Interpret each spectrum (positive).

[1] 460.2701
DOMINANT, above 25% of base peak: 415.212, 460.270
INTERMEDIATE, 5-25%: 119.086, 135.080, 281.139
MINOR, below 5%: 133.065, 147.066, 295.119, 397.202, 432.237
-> Tentative composition C26H38NO6+. tR 0.6 min.
Annotated peaks: 460.270 C26H38NO6+ precursor; 415.212 C24H31O6+ (loss of C2H7N); 281.139 C15H21O5+; 135.080 C9H11O+; 119.086 C9H11+

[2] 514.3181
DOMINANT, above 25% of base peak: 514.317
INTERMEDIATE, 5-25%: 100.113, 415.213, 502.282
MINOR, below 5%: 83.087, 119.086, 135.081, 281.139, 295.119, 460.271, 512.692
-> Fragments with one fitting formula: 135.081 C9H11O+, 119.086 C9H11+. No confident formula. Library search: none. tR 0.6 min.

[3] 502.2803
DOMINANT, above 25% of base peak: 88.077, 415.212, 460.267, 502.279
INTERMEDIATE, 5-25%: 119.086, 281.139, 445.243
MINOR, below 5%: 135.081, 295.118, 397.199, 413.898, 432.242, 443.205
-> Fragments with one fitting formula: 119.086 C9H11+. Tentative formulas, best first: C26H41NNaO7+ 0.08. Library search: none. tR 0.8 min.

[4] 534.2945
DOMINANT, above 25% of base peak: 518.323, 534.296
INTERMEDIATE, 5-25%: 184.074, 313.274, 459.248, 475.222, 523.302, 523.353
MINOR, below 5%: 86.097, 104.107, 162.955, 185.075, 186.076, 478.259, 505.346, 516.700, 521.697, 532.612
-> Losses from the precursor: C3H9N to 475.222. Fragments with one fitting formula: 104.107 C5H14NO+. No confident formula. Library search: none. tR 1.5 min.

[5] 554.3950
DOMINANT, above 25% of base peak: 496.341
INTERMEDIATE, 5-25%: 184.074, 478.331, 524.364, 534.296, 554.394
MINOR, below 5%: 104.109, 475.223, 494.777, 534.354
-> Tentative formulas, best first: C33H52N3O4+ 0.11. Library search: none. tR 1.7 min.

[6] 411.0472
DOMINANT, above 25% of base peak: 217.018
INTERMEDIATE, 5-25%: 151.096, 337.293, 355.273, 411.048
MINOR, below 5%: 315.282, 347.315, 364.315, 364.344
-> Tentative formulas, best first: C10H21O13P2+ 0.09. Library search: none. tR 2.7 min.

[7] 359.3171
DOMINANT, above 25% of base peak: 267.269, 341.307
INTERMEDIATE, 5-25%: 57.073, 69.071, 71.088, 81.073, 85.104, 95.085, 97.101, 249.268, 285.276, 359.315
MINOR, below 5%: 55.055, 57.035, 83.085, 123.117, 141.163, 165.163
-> Losses from the precursor: H2O to 341.307. Tentative formulas, best first: C21H43O4+ 0.82. The first would be C21H42O4 as [M+H]+. Assuming C21H43O4+: assigned ions: 341.307 C21H41O3+, 267.269 C18H35O+, 97.101 C7H13+, 95.085 C7H11+, 83.085 C6H11+. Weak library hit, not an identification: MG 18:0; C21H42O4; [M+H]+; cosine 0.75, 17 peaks. tR 3.8 min.

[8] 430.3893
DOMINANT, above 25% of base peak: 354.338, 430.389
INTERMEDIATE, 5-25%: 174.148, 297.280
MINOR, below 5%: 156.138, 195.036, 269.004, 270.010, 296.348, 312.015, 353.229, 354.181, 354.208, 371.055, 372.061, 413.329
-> Tentative composition C25H52NO4+. tR 4.0 min.
Annotated peaks: 430.389 C25H52NO4+ precursor; 354.338 C22H44NO2+ (loss of C3H8O2); 297.280 C19H37O2+; 174.148 C9H20NO2+; 156.138 C9H18NO+

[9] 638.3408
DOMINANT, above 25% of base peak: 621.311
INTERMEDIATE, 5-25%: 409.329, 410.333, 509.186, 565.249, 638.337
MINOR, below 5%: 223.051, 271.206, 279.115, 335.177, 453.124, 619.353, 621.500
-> Tentative composition C33H54NO7P2+. tR 4.6 min.
Annotated peaks: 638.337 C33H54NO7P2+ precursor; 621.311 C33H51O7P2+ (loss of NH3); 565.249 C29H43O7P2+ (loss of C4H11N); 509.186 C25H35O7P2+; 453.124 C21H27O7P2+
Chance of each structure for C33H50O7P2 [M+NH4]+: CC(C)(C)c1ccc(OP2OCC3(CO2)COP(=O)(Oc2ccc(C(C)(C)C)cc2C(C)(C)C)OC3)c(C(C)(C)C)c1 39%; none of these 61%

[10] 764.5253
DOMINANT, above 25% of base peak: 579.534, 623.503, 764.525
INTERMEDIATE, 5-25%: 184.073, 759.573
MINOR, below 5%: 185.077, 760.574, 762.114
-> Tentative composition C43H75NO8P+. A better scan would help confirm this. tR 6.2 min.

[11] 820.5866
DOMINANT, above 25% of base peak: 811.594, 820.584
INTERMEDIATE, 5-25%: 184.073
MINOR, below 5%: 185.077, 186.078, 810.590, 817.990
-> Tentative composition C47H83NO8P+. tR 6.3 min.

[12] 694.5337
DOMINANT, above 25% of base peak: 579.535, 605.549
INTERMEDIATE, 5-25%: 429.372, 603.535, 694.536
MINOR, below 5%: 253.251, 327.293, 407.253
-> Reads as inorganic or metal-containing ion. tR 6.9 min.

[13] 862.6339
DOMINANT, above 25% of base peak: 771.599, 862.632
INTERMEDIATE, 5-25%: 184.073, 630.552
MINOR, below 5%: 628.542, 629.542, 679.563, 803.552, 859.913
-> Tentative composition C50H89NO8P+. tR 7.0 min.

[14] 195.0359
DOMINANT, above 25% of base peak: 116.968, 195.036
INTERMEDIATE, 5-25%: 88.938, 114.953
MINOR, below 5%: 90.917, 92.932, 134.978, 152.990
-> Reads as inorganic or metal-containing ion. tR 7.2 min.

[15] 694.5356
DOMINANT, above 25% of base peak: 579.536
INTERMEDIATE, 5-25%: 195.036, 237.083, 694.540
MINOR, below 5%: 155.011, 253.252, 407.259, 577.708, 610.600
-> The ion is C37H77NO8P+. tR 7.4 min.

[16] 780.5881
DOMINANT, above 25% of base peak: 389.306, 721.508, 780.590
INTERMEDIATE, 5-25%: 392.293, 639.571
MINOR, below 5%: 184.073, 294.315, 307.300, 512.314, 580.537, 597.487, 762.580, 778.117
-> Tentatively the lipid PE O-40:5 (C45H82NO7P, [M+H]+). tR 7.6 min.
Annotated peaks: 780.590 C45H83NO7P+ precursor; 639.571 C43H75O3+; 512.314 C27H47NO6P+; 392.293 C20H43NO4P+; 389.306 C25H41O3+; 184.073 C5H15NO4P+

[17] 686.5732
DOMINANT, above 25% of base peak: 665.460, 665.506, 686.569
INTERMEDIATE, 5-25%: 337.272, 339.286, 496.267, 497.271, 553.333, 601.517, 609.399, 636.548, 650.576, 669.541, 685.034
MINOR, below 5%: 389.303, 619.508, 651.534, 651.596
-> Tentative composition C43H76NO5+. tR 7.6 min.

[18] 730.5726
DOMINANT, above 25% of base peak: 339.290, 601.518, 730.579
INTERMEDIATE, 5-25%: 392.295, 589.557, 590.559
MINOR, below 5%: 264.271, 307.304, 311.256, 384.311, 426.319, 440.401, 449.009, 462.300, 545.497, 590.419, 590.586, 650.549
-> Tentatively the lipid PE O-36:2 (C41H80NO7P, [M+H]+). tR 7.7 min.
Annotated peaks: 730.579 C41H81NO7P+ precursor; 601.518 C39H69O4+; 589.557 C39H73O3+; 392.295 C27H38NO+; 339.290 C21H39O3+

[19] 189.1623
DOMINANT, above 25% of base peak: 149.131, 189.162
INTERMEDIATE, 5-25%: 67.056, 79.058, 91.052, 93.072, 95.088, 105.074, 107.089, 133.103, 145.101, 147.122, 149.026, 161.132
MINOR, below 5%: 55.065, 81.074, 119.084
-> Losses from the precursor: C2H4 to 161.132. Fragments with one fitting formula: 145.101 C11H13+. No confident formula. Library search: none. tR 10.5 min.

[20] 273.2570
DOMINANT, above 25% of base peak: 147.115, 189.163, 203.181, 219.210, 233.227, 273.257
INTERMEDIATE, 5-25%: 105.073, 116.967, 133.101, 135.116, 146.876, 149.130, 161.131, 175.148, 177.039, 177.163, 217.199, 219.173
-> Tentative composition C20H33+. tR 10.5 min.

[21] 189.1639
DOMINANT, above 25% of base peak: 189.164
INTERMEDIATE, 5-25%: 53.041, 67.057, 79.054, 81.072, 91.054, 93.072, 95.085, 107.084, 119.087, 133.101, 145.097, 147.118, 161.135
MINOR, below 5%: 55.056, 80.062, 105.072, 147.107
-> Tentative composition C14H21+. This spectrum alone may not be enough to confirm it. tR 10.7 min.

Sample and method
Organism: Mus musculus
Run details: time: 10.3 months of age; treatment: western diet (maternal); method: QTOF positive mode; material: plasma
Data set: Metabolomics Workbench ST000779 - GNPS - Lipidomics pilot project for mice exposure to bisphenol A and high fat diets
